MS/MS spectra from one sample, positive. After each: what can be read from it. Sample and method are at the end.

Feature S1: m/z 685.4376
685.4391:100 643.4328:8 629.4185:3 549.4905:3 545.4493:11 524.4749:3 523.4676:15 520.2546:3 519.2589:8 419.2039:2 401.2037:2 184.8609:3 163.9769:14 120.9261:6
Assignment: Best ion formula, uncertain: C42H63NaO4P+. Another ion of the same compound would help confirm this. tR 404 s.

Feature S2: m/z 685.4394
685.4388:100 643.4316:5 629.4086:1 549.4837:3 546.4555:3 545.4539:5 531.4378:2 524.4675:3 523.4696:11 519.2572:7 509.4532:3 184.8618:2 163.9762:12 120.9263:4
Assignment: Best ion formula, uncertain: C42H63NaO4P+. Another ion of the same compound would help confirm this. tR 406 s.

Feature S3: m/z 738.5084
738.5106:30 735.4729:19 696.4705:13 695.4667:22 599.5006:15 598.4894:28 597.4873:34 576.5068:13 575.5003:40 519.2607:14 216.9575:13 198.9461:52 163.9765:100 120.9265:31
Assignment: Best ion formula, uncertain: C41H73NO8P+. Much of the strong signal is not assigned to this ion. tR 417 s.

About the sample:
Organism or sample type: Paenibacillus peoriae
MS platform: impact HD
Preparation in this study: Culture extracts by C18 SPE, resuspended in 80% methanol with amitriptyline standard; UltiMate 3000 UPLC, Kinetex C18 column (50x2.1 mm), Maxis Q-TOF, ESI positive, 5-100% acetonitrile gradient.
Strain: DSM 8320
Setting: growth temperature 30 C
Extract: water
Medium: DSMZ medium 514
Study: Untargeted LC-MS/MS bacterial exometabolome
Keywords: Natural products
